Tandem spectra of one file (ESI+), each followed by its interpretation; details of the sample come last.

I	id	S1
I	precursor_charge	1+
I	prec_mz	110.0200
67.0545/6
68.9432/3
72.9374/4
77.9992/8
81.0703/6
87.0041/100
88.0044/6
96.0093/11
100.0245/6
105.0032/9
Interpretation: Probably not a sample metabolite as such: magnesium adduct ion, MgC2H4N3O+. A better scan would help confirm this. Estimated probability 0.90. Observed at 1.9 min.

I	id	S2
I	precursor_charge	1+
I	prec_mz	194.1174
58.0656/17 C3H8N+ (C8H8O2 lost)
67.9920/1
84.9598/6
93.9589/1
95.9726/1
107.0491/2 C7H7O+ (C4H9NO lost)
135.0440/56 C8H7O2+ (C3H9N lost)
136.0478/2
188.9238/2
194.1175/100 C11H16NO2+ (precursor)
Interpretation: Tentatively (4-carboxyphenyl)methyl-trimethylazanium, C[N+](C)(C)Cc1ccc(C(=O)O)cc1 (C11H16NO2, [M]+). Estimated probability 0.57. Observed at 1.6 min.
Ranked candidates for C11H16NO2 [M]+: (4-carboxyphenyl)methyl-trimethylazanium, C[N+](C)(C)Cc1ccc(C(=O)O)cc1 0.57; (3-carboxyphenyl)methyl-trimethylazanium, C[N+](C)(C)Cc1cccc(C(=O)O)c1 0.06; something else 0.37

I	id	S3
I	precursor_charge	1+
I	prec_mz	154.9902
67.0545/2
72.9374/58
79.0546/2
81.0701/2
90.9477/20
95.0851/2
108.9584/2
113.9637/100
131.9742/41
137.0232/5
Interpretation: Likely inorganic or metal-containing ion. Estimated probability 0.80. Observed at 1.8 min.

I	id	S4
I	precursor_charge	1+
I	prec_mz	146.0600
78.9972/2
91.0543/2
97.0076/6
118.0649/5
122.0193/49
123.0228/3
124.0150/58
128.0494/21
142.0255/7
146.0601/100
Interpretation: The ion is C9H8NO+. Observed at 2.0 min.

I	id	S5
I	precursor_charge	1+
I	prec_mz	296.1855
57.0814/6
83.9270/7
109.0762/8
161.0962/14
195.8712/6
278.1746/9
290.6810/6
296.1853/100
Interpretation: Ion formula probably C16H26NO4+. Observed at 2.4 min.

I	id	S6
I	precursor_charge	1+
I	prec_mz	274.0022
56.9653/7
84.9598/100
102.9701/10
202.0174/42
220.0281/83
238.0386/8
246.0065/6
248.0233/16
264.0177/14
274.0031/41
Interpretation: Probably not a sample metabolite as such: calcium adduct ion, CaC11H8NO5+. Estimated probability 0.79. Observed at 1.1 min.

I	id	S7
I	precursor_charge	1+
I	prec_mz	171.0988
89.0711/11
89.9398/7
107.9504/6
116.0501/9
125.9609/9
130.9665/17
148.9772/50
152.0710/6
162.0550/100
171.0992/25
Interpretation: No confident formula. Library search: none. Observed at 1.5 min.

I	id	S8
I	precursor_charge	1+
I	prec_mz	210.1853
84.0810/6 C5H10N+ (C8H14O lost)
107.0854/7 C8H11+ (C5H13NO lost)
119.0854/4
131.0858/4
132.0883/4
133.1013/5 C10H13+ (C3H11NO lost)
135.1171/9 C10H15+ (C3H9NO lost)
175.1474/4 C13H19+ (H2O + NH3 lost)
192.1749/15 C13H22N+ (H2O lost)
210.1853/100 C13H24NO+ (precursor)
Interpretation: C13H24NO+; most likely C13H23NO as [M+H]+. No structure assigned. Estimated probability 0.72. Observed at 2.3 min.
Ranked candidates for C13H23NO [M+H]+: Labienoxime, C=CC(C)=CCC(C)(C)C(=NO)C(C)C 0.14; 3-(1-aminopropyl)adamantan-1-ol, CCC(N)C12CC3CC(CC(O)(C3)C1)C2 0.11; 3-ethyl-N,N-dimethyl-2-oxatricyclo[3.3.1.13,7]decan-1-amine, CCC12CC3CC(C1)CC(N(C)C)(C3)O2 0.05; something else 0.70

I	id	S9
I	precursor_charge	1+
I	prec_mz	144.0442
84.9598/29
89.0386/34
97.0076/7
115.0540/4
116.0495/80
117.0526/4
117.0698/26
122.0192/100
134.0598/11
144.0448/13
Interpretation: The ion is C9H6NO+. Observed at 1.1 min.

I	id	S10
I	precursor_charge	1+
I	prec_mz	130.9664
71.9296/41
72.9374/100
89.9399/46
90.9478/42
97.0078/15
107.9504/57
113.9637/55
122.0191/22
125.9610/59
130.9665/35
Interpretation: Likely inorganic or metal-containing ion. Estimated probability 0.80. Observed at 1.1 min.

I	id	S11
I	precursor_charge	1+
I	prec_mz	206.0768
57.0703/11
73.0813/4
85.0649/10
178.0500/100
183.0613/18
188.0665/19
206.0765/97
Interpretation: Losses from the precursor: H2O to 188.0665. No confident formula. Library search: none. Observed at 2.3 min.

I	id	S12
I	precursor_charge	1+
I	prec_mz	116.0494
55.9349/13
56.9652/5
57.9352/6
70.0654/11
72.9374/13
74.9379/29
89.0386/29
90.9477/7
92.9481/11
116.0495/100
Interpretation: Ion formula probably C8H6N+. May be an in-source fragment. Observed at 1.1 min.

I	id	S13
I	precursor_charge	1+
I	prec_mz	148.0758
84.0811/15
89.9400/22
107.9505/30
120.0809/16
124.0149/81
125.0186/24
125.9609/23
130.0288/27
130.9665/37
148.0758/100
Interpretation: C9H10NO+; most likely C9H9NO as [M+H]+. No structure assigned. Much of the strong signal is not assigned to this ion. Observed at 2.2 min.

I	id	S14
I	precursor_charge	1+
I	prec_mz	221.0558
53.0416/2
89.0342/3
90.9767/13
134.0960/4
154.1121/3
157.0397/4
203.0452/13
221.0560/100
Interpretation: Ion formula probably C10H9N2O4+. A better scan would help confirm this. Observed at 1.3 min.

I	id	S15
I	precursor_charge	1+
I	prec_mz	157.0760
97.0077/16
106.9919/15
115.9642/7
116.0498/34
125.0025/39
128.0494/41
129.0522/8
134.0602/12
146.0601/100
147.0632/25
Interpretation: Small ions: 128.0494 C9H6N+, 116.0498 C8H6N+. No confident formula. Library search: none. Observed at 1.2 min.

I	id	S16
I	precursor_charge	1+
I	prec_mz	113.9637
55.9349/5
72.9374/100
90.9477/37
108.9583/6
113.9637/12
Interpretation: Likely inorganic or metal-containing ion. Estimated probability 0.80. Observed at 1.1 min.

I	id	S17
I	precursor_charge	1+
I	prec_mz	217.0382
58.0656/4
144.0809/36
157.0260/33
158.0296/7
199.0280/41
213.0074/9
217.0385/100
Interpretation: Losses from the precursor: H2O to 199.0280. Small ions: 58.0656 C3H8N+. No confident formula. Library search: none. Observed at 1.7 min.

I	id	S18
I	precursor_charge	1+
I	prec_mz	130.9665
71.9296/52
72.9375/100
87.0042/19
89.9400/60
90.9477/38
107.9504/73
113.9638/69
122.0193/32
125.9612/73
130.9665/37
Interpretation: Probably not a sample metabolite as such: iron adduct ion, FeC2H5NO2+. Estimated probability 0.97. Observed at 2.1 min.

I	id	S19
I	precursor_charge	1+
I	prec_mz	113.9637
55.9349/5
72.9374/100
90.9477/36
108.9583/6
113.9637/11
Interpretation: Likely inorganic or metal-containing ion. Estimated probability 0.80. Observed at 2.2 min.

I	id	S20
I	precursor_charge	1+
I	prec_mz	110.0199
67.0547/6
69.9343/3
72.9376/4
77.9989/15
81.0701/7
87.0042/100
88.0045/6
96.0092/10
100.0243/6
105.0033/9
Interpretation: Probably not a sample metabolite as such: magnesium adduct ion, MgC2H4N3O+. A better scan would help confirm this. Estimated probability 0.90. Observed at 1.4 min.

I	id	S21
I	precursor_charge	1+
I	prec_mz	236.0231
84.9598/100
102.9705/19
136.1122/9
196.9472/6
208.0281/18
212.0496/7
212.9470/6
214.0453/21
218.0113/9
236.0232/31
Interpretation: Probably not a sample metabolite as such: calcium adduct ion, CaC9H10NO4+. Estimated probability 0.57. Observed at 2.4 min.

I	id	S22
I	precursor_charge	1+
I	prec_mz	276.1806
158.9346/5
170.8940/5
172.1612/5
198.1489/17 C11H20NO2+ (C2H6O3 lost)
216.1598/100 C11H22NO3+ (C2H4O2 lost)
276.1802/45 C13H26NO5+ (precursor)
Interpretation: C13H26NO5+; most likely C13H25NO5 as [M+H]+. No structure assigned. Estimated probability 0.83. Observed at 2.2 min.

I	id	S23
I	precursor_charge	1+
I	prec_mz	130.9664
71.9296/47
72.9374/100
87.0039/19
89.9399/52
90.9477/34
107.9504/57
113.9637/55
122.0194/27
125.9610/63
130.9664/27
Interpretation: Likely inorganic or metal-containing ion. Estimated probability 0.80. Observed at 1.6 min.

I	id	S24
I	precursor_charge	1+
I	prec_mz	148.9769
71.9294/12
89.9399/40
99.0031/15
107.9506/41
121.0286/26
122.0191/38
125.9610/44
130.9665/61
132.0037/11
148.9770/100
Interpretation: Probably not a sample metabolite as such: iron adduct ion, FeC2H7NO3+. Estimated probability 0.97. Observed at 1.4 min.

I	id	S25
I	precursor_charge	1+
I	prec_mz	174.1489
56.8937/5
56.9652/5
69.0702/14 C5H9+ (C4H11NO2 lost)
93.0696/7 C7H9+ (C2H11NO2 lost)
146.0599/68
148.9778/8
156.1024/8
156.1383/100 C9H18NO+ (H2O lost)
174.1490/32 C9H20NO2+ (precursor)
Interpretation: C9H20NO2+; most likely C9H19NO2 as [M+H]+. No structure assigned. A better scan would help confirm this. Estimated probability 0.84. Observed at 1.7 min.

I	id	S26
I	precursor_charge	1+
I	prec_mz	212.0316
73.9688/6
84.9599/28
87.0886/6
113.8865/6
168.0424/64 C9H7NNaO+ (CO2 lost)
212.0323/100 C10H7NNaO3+ (precursor)
Interpretation: Ion formula probably C10H7NNaO3+. Estimated probability 0.54. Observed at 1.1 min.
Ranked candidates for C10H7NO3 [M+Na]+: Kynurenic acid, O=C(O)c1cc(=O)c2ccccc2[nH]1 0.41; something else 0.59

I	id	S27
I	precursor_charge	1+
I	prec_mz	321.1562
203.0924/43 C10H11N4O+ (C5H10O3 lost)
221.1034/15 C10H13N4O2+ (C5H8O2 lost)
254.7785/6
303.1435/6
321.1557/100 C15H21N4O4+ (precursor)
Interpretation: C15H21N4O4+; most likely C15H20N4O4 as [M+H]+. No structure assigned. Estimated probability 0.73. Observed at 2.1 min.

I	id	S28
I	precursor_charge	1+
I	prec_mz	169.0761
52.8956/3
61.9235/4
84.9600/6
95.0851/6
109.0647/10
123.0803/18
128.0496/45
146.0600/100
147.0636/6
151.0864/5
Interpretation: Probably not a sample metabolite as such: calcium adduct ion, CaC5H13N4+. Estimated probability 0.74. Observed at 1.1 min.

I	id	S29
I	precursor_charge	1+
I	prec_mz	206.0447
67.0202/4
70.0655/20
111.1192/5
178.0499/100 C9H8NO3+ (CO lost)
201.0369/5
206.0450/94 C10H8NO4+ (precursor)
Interpretation: C10H8NO4+; most likely C10H7NO4 as [M+H]+. No structure assigned. Estimated probability 0.82. Observed at 1.6 min.
Ranked candidates for C10H7NO4 [M+H]+: xanthurenic acid, O=C(O)c1cc(O)c2cccc(O)c2n1 0.41; 8,9-dihydro-7H-furo[3,4-g]indolizine-1,3,5-trione, O=C1OC(=O)c2c1cc(=O)n1c2CCC1 0.05; something else 0.54

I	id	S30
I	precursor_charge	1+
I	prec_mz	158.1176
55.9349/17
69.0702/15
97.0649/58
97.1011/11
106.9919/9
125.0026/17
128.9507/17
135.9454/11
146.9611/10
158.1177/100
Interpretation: The ion is C8H16NO2+. A better scan would help confirm this. Observed at 1.9 min.

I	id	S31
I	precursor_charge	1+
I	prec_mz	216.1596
84.0445/17 C4H6NO+ (C7H16O2 lost)
123.1168/23 C9H15+ (C2H7NO3 lost)
133.1012/14 C10H13+ (CH9NO3 lost)
135.1171/16 C10H15+ (CH7NO3 lost)
157.0261/73
162.1279/14 C11H16N+ (3 H2O lost)
180.1384/40 C11H18NO+ (2 H2O lost)
187.1331/63 C10H19O3+ (CH3N lost)
198.1488/100 C11H20NO2+ (H2O lost)
216.1596/81 C11H22NO3+ (precursor)
Interpretation: C11H22NO3+; most likely C11H21NO3 as [M+H]+. No structure assigned. Estimated probability 0.80. Observed at 2.3 min.

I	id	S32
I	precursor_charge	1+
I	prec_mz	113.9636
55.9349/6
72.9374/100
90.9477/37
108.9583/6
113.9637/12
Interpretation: Likely inorganic or metal-containing ion. Estimated probability 0.80. Observed at 1.7 min.

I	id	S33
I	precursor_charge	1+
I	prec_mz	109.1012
67.0547/87 C5H7+ (C3H6 lost)
67.9352/15
72.9375/8
77.9989/8
79.0545/11 C6H7+ (C2H6 lost)
81.0702/30 C6H9+ (C2H4 lost)
86.0064/7
87.0042/100
96.0095/9
109.1013/76 C8H13+ (precursor)
Interpretation: The ion is C8H13+. Estimated probability 1.00. Observed at 2.1 min.

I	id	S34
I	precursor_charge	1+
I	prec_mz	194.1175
58.0656/19 C3H8N+ (C8H8O2 lost)
84.9598/6
107.0488/5 C7H7O+ (C4H9NO lost)
135.0440/57 C8H7O2+ (C3H9N lost)
136.0478/1
188.9243/4
194.1175/100 C11H16NO2+ (precursor)
Interpretation: Tentatively (4-carboxyphenyl)methyl-trimethylazanium, C[N+](C)(C)Cc1ccc(C(=O)O)cc1 (C11H16NO2, [M]+). Estimated probability 0.57. Observed at 1.1 min.
Ranked candidates for C11H16NO2 [M]+: (4-carboxyphenyl)methyl-trimethylazanium, C[N+](C)(C)Cc1ccc(C(=O)O)cc1 0.57; (3-carboxyphenyl)methyl-trimethylazanium, C[N+](C)(C)Cc1cccc(C(=O)O)c1 0.06; something else 0.37

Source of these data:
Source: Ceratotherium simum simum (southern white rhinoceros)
Mass spectrometer: Q Exactive
Sample metadata: method: C18 reverse phase, positive ESI, Q Exactive; sex: female; extract: methanol-water (1:1); health: healthy; latitude and longitude as deposited: 32.88 N, 117.23 W; material: feces; setting: zoo
Title: SD Zoo - Rhino fecal samples 2019
